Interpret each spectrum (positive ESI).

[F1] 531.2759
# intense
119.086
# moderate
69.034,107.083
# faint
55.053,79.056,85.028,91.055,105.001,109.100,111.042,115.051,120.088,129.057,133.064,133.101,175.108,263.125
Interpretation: Fragments with one fitting formula: 79.056 C6H7+, 55.053 C4H7+. No confident formula. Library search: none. It comes off at 1711 s.

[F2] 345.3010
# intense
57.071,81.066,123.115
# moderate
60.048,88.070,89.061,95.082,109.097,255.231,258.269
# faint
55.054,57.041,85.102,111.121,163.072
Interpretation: A weak lead: MG 17:0, C20H40O4, [M+H]+. Estimated probability 0.53. It comes off at 1736 s.
Fragment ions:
- 55.054 C4H7+
- 57.071 C4H9+
- 85.102 C6H13+
- 123.115 C9H15+
- 255.231 C16H31O2+ loss of C4H10O2

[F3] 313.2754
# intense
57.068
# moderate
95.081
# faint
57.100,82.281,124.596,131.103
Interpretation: Tentative composition C19H37O3+. Estimated probability 0.60. It comes off at 1715 s.
Fragment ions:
- 57.068 C4H9+

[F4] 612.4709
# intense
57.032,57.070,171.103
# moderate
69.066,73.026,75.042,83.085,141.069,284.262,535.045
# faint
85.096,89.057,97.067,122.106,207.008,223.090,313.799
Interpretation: Fragments with one fitting formula: 97.067 C6H9O+, 83.085 C6H11+, 75.042 C3H7O2+, 57.070 C4H9+, 57.032 C3H5O+. No confident formula. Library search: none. It comes off at 1699 s.

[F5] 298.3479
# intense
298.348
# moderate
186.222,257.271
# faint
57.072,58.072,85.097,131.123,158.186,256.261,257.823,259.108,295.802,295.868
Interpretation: Tentative composition C20H44N+. It comes off at 1730 s.

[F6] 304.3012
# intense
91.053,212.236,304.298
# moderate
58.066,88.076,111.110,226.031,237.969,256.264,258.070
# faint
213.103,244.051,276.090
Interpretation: Composition C21H38N+; not identified further. Class: Benzene and substituted derivatives. A better scan would help confirm this. Estimated probability 0.93. It comes off at 1704 s.
Fragment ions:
- 58.066 C3H8N+
- 91.053 C7H7+
- 212.236 C14H30N+ loss of C7H8
- 304.298 C21H38N+ precursor

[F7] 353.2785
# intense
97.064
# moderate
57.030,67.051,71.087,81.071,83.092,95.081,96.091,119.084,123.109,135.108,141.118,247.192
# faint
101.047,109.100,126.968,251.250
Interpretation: Fragments with one fitting formula: 81.071 C6H9+, 71.087 C5H11+. No confident formula. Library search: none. It comes off at 1714 s.

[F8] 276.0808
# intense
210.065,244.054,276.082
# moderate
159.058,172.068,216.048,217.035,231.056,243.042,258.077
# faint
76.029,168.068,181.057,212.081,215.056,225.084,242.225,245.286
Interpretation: Likely Collismycin A, COc1cc(-c2ccccn2)nc(C=NO)c1SC (C13H13N3O2S, [M+H]+). Estimated probability 0.81. It comes off at 1732 s.
Fragment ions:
- 210.065 C12H8N3O+ loss of CH6OS
- 212.081 C12H10N3O+ loss of CH4OS
- 216.048 C12H10NOS+ loss of CH4N2O
- 231.056 C12H11N2OS+ loss of CH3NO
- 244.054 C12H10N3OS+ loss of CH4O
- 276.082 C13H14N3O2S+ precursor
Possible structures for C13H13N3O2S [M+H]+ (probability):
- Collismycin A, COc1cc(-c2ccccn2)nc(C=NO)c1SC, p=0.81
- none of these, p=0.19

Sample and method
Source: Nocardia sp.
MS platform: 6530A Q-TOF LC/MS
Preparation in this study: Bacterial extracts at 300 ng/uL, 2 uL injection, reverse phase C18 LC, positive electrospray ionization on an Agilent 6530A Q-TOF.
Study design: Extracts of environmental Streptomyces and Nocardia actinobacterial isolates from Mexico were profiled by LC-MS/MS for natural products discovery. The design is a survey of isolates without treatment groups.
Sample metadata: latitude and longitude as deposited: 26.59 N, 102.03 W; strain: CC227C
Data set: Mexican Actinobacterial Isolates
Keywords: Streptomyces, Nocardia, Natural products
Accession: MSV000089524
